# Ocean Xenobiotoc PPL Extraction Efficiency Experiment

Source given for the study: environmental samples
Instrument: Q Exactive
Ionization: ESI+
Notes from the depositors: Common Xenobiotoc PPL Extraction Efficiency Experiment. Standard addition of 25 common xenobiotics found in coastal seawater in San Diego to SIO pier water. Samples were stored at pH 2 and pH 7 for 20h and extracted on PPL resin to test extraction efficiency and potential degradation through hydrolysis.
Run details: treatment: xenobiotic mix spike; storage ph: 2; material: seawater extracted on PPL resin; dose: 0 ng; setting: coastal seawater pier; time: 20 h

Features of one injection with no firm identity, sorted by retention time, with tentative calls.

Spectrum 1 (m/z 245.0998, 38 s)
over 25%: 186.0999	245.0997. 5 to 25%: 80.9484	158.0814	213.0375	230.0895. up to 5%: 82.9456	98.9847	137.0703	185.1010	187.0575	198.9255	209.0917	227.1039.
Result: No formula scored well. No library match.

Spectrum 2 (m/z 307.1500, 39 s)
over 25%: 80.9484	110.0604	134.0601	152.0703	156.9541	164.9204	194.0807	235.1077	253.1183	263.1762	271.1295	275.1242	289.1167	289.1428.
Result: Likely formula C12H22N2O7 ([M+H]+, ion C12H23N2O7+). A better scan would help confirm this.
Peaks: 110.0604 C6H8NO+; 134.0601 C8H8NO+; 152.0703 C8H10NO2+; 194.0807 C10H12NO3+; 235.1077 C12H15N2O3+ loss of H8O4; 253.1183 C12H17N2O4+ loss of 3 H2O; 271.1295 C12H19N2O5+ loss of 2 H2O; 275.1242 C11H19N2O6+ loss of CH4O; 289.1167 C12H19NO7+•

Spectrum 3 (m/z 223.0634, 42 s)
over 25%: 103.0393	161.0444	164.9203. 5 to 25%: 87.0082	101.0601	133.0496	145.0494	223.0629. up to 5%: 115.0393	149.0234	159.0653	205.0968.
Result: By mass alone: 103.0393 C4H7O3+, 101.0601 C5H9O2+, 87.0082 C3H3O3+. No formula scored well. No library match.

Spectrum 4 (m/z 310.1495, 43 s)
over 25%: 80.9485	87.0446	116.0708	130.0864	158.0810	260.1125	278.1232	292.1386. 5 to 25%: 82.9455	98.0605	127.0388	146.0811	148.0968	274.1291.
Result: Likely formula C12H23NO8 ([M+H]+, ion C12H24NO8+).
Peaks: 87.0446 C4H7O2+; 98.0605 C5H8NO+; 116.0708 C5H10NO2+; 127.0388 C6H7O3+; 130.0864 C6H12NO2+; 146.0811 C6H12NO3+; 148.0968 C6H14NO3+; 158.0810 C7H12NO3+; 274.1291 C12H20NO6+ loss of 2 H2O

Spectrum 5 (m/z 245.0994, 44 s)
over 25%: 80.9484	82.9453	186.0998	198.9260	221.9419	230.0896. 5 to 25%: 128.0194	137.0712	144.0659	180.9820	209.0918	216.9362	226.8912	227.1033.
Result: Tentative composition C9H18NaO6+. The call may need more than this one scan.

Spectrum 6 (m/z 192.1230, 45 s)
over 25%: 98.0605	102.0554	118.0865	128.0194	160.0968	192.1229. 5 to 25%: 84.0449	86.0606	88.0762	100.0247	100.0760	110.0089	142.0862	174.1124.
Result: Likely formula C8H17NO4 ([M+H]+, ion C8H18NO4+). A better scan would help confirm this.
Peaks: 84.0449 C4H6NO+; 86.0606 C4H8NO+; 88.0762 C4H10NO+; 98.0605 C5H8NO+ loss of C3H10O3; 100.0760 C5H10NO+ loss of C3H8O3; 102.0554 C4H8NO2+ loss of C4H10O2; 118.0865 C5H12NO2+ loss of C3H6O2; 142.0862 C7H12NO2+ loss of CH6O2; 160.0968 C7H14NO3+ loss of CH4O; 174.1124 C8H16NO3+ loss of H2O; 192.1229 C8H18NO4+ precursor

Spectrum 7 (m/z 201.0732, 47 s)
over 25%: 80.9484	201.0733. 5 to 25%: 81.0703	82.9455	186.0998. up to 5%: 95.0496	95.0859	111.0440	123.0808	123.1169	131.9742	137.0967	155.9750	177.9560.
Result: Tentative composition C7H14NaO5+. A better scan would help confirm this.

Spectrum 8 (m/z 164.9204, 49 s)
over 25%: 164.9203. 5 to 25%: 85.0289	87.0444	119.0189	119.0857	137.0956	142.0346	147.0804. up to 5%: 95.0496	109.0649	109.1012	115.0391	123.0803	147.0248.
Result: No formula scored well. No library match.

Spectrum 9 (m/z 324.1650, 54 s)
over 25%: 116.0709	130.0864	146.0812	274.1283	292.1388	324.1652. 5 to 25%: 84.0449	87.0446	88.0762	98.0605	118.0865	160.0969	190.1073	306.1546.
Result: Likely formula C13H25NO8 ([M+H]+, ion C13H26NO8+). Likely class: Organooxygen compounds.
Peaks: 84.0449 C4H6NO+; 87.0446 C4H7O2+; 88.0762 C4H10NO+; 98.0605 C5H8NO+; 116.0709 C5H10NO2+; 118.0865 C5H12NO2+; 130.0864 C6H12NO2+; 146.0812 C6H12NO3+; 160.0969 C7H14NO3+; 190.1073 C8H16NO4+; 274.1283 C12H20NO6+ loss of CH6O2; 306.1546 C13H24NO7+ loss of H2O; 324.1652 C13H26NO8+ precursor

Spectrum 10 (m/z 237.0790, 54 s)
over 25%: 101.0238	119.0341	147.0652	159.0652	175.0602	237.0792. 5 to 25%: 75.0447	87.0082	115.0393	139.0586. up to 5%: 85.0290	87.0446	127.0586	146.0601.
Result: Candidate ion formulas, none certain: C9H17O5S+ 0.86. If right, neutral C9H16O5S, [M+H]+. If C9H17O5S+: main product ions: 175.0602 C7H11O5+, 159.0652 C7H11O4+, 147.0652 C6H11O4+, 139.0586 C8H11S+, 127.0586 C7H11S+, 119.0341 C4H7O4+, 115.0393 C5H7O3+, 101.0238 C4H5O3+, 87.0082 C3H3O3+, 85.0290 C4H5O2+, 75.0447 C3H7O2+. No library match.

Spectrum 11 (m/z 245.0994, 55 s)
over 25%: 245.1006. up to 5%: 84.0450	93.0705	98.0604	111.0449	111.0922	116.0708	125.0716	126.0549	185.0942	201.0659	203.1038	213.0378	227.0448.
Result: By mass alone: 126.0549 C6H8NO2+, 116.0708 C5H10NO2+, 111.0922 C6H11N2+, 98.0604 C5H8NO+, 93.0705 C7H9+. No formula scored well. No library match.

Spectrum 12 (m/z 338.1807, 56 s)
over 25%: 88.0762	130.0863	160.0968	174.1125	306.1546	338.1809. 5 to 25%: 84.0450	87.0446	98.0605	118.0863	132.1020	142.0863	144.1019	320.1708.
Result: Likely formula C14H27NO8 ([M+H]+, ion C14H28NO8+).
Peaks: 84.0450 C4H6NO+; 87.0446 C4H7O2+; 88.0762 C4H10NO+; 98.0605 C5H8NO+; 118.0863 C5H12NO2+; 130.0863 C6H12NO2+; 132.1020 C6H14NO2+; 142.0863 C7H12NO2+; 144.1019 C7H14NO2+; 160.0968 C7H14NO3+; 174.1125 C8H16NO3+; 306.1546 C13H24NO7+ loss of CH4O; 320.1708 C14H26NO7+ loss of H2O; 338.1809 C14H28NO8+ precursor

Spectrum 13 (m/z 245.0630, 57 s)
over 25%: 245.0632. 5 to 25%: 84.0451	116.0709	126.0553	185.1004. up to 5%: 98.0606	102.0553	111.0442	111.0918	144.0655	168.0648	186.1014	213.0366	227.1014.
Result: Mass differences fit CH4O to 213.0366. By mass alone: 126.0553 C6H8NO2+, 102.0553 C4H8NO2+. No formula scored well. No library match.

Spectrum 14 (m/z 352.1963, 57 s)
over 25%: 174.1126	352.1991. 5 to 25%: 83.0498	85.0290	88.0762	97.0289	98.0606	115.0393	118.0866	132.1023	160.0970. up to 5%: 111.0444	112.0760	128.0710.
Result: Likely formula C15H29NO8 ([M+H]+, ion C15H30NO8+). Likely class: Organooxygen compounds. A better scan would help confirm this.
Peaks: 83.0498 C5H7O+; 85.0290 C4H5O2+; 88.0762 C4H10NO+; 97.0289 C5H5O2+; 98.0606 C5H8NO+; 111.0444 C6H7O2+; 112.0760 C6H10NO+; 115.0393 C5H7O3+; 118.0866 C5H12NO2+; 128.0710 C6H10NO2+; 132.1023 C6H14NO2+; 160.0970 C7H14NO3+; 174.1126 C8H16NO3+; 352.1991 C15H30NO8+ precursor

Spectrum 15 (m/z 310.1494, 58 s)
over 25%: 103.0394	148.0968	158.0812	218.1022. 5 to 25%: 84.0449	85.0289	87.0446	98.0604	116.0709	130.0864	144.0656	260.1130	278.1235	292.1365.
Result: Likely formula C12H23NO8 ([M+H]+, ion C12H24NO8+).
Structure candidates for C12H23NO8 [M+H]+, most likely first: COC1OC(CC2(CO)NCC(O)C2O)C(O)C(O)C1O: 0.07; COC1OC(CN2CC(O)C(O)C2CO)C(O)C(O)C1O: 0.05; something else: 0.88
Peaks: 84.0449 C4H6NO+; 85.0289 C4H5O2+; 87.0446 C4H7O2+; 98.0604 C5H8NO+; 103.0394 C4H7O3+; 116.0709 C5H10NO2+; 130.0864 C6H12NO2+; 144.0656 C6H10NO3+; 148.0968 C6H14NO3+; 158.0812 C7H12NO3+; 218.1022 C9H16NO5+ loss of C3H8O3; 260.1130 C11H18NO6+ loss of CH6O2; 278.1235 C11H20NO7+ loss of CH4O
